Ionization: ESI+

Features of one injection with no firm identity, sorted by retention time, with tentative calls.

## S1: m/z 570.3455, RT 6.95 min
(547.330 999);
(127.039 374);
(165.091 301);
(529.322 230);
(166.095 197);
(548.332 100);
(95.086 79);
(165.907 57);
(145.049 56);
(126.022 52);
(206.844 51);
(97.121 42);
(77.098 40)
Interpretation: Low-mass fragments fit 127.039 C6H7O3+, 95.086 C7H11+.

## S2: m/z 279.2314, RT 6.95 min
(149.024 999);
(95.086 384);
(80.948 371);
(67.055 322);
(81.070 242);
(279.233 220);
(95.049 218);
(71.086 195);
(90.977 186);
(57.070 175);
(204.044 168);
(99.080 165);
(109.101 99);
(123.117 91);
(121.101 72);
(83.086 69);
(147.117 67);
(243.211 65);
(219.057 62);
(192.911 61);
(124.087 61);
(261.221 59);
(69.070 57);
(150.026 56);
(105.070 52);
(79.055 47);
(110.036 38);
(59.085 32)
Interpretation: Ion formula C18H31O2+; adduct and structure open. May be an in-source fragment.

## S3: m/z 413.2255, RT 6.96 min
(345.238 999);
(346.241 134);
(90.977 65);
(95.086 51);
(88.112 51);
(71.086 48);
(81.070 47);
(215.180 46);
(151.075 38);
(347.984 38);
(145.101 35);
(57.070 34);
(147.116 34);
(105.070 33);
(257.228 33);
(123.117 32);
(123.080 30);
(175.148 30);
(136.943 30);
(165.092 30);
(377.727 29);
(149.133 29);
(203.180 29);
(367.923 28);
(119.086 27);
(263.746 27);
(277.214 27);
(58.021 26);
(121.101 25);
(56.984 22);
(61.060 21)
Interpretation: Low-mass fragments fit 95.086 C7H11+, 88.112 C5H14N+. Formula candidates: C24H33N2O2S+ (84% of fragment height).

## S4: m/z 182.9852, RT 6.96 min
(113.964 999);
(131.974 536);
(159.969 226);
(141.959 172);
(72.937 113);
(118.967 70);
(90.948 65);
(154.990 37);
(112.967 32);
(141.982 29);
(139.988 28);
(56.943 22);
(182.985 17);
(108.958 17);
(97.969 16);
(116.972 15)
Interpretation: Reads as inorganic or metal-containing ion. Estimated probability 0.80.

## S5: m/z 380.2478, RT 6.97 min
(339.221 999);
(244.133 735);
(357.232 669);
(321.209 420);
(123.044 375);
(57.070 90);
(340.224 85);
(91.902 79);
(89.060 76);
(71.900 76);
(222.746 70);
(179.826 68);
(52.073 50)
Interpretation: Low-mass fragments fit 123.044 C7H7O2+, 89.060 C4H9O2+, 57.070 C4H9+.

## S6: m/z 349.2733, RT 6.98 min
(349.275 999) <precursor>;
(179.144 427) <C12H19O+>;
(123.081 197) <C8H11O+>;
(293.211 180) <C18H29O3+>;
(107.086 70) <C8H11+>;
(62.061 63);
(81.070 60) <C6H9+>;
(90.977 55);
(121.101 52) <C9H13+>;
(133.101 47) <C10H13+>;
(82.945 42);
(147.118 35) <C11H15+>;
(59.074 35);
(169.952 32);
(95.086 31) <C7H11+>;
(222.922 29);
(68.075 28)
Interpretation: Ion C22H37O3+, likely [M+H]+ of C22H36O3; structure open. Estimated probability 0.79.
Ranked candidates for C22H36O3 [M+H]+: 0.22 12,15-Epoxy-13,14-dimethyleicosa-10,12,14-trienoic acid, CCCCCc1oc(C=CCCCCCCCCC(=O)O)c(C)c1C; 0.78 none of these

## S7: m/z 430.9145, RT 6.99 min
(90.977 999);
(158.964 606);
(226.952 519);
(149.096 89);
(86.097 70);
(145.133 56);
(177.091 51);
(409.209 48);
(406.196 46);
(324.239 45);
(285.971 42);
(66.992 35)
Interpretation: Probably not a sample metabolite as such: salt cluster ion, C6H6O12Na7+. Estimated probability 0.84.

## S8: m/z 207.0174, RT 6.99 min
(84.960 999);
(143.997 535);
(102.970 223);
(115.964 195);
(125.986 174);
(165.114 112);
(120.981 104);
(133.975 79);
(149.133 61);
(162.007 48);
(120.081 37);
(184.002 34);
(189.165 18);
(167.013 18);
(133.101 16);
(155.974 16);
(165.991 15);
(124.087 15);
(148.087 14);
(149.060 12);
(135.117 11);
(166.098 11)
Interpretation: Reads as inorganic or metal-containing ion. Estimated probability 0.80.

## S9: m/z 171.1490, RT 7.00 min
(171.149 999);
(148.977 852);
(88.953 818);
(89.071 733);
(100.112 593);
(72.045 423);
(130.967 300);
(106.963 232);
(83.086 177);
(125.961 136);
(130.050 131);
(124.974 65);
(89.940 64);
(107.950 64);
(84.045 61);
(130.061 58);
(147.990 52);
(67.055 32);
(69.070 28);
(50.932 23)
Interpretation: Ion C9H19N2O+, likely [M+H]+ of C9H18N2O; structure open.

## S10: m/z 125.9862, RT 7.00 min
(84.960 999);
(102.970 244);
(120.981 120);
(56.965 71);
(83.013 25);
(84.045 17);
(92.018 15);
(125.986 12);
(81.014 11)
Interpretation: Probably not a sample metabolite as such: calcium adduct ion, CaC3H4NO2+. Estimated probability 0.65.

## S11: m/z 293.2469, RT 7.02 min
(81.070 999) <C6H9+>;
(95.086 954) <C7H11+>;
(67.055 721) <C5H7+>;
(109.101 575) <C8H13+>;
(123.117 246) <C9H15+>;
(184.890 216);
(93.070 103) <C7H9+>;
(131.086 96) <C10H11+>;
(121.102 93) <C9H13+>;
(293.247 91) <precursor>;
(107.085 90) <C8H11+>;
(135.117 76) <C10H15+>;
(69.070 72) <C5H9+>;
(145.101 70) <C11H13+>;
(149.133 69) <C11H17+>;
(243.211 60) <C18H27+>;
(90.977 56);
(83.086 54) <C6H11+>;
(165.164 52) <C12H21+>;
(173.132 47);
(159.118 47) <C12H15+>;
(137.132 45) <C10H17+>;
(70.094 42);
(130.859 42);
(57.037 36);
(58.928 35)
Interpretation: A weak lead: FA 18:3 methyl ester, C19H32O2, [M+H]+. Estimated probability 0.53.

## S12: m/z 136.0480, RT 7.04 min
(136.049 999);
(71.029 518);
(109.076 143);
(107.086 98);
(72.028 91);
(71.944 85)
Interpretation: Tentative composition C4H7N3NaO+. Another ion of the same compound would help confirm this.

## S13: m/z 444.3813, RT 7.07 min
(95.086 999) <C7H11+>;
(165.091 651) <C10H13O2+>;
(109.101 514) <C8H13+>;
(96.089 479);
(107.086 387) <C8H11+>;
(81.070 374) <C6H9+>;
(121.101 369) <C9H13+>;
(425.369 328);
(135.117 295) <C10H15+>;
(90.977 282);
(108.089 278);
(204.183 276);
(136.076 270);
(164.152 270);
(123.117 253) <C9H15+>;
(122.104 246);
(314.211 246);
(162.136 234);
(110.104 225);
(182.082 225);
(93.070 222) <C7H9+>;
(149.133 220) <C11H17+>;
(149.097 216) <C10H13O+>;
(119.086 209) <C9H11+>;
(177.165 207) <C13H21+>;
(161.133 137) <C12H17+>;
(133.101 137) <C10H13+>;
(136.121 137);
(111.080 132) <C7H11O+>;
(189.165 124);
(150.136 123);
(190.168 121);
(165.055 121);
(151.076 120) <C9H11O2+>;
(205.186 120);
(231.202 113)
Interpretation: Tentative composition C29H50NO2+. The call may need more than this one scan. Estimated probability 0.63.

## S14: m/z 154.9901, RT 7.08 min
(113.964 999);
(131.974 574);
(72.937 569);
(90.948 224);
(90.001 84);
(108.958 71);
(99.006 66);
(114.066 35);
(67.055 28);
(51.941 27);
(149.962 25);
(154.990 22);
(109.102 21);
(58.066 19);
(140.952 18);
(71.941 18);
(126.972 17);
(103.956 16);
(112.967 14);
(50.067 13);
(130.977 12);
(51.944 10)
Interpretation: Reads as inorganic or metal-containing ion. Estimated probability 0.80.

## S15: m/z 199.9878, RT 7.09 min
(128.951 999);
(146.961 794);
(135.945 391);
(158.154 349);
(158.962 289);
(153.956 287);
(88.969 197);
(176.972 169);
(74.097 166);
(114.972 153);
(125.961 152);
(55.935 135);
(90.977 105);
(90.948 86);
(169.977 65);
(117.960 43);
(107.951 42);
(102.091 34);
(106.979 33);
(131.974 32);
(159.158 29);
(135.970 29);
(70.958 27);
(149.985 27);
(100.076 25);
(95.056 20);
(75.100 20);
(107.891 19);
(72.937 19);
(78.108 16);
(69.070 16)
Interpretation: Reads as inorganic or metal-containing ion. Estimated probability 0.80.

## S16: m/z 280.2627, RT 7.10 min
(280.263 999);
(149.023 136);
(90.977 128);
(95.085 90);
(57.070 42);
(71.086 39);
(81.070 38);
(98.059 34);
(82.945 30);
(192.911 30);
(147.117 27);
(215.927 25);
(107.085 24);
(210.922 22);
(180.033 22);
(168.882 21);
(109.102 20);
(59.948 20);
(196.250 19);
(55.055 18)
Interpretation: Tentative composition C18H34NO+. A better scan would help confirm this.
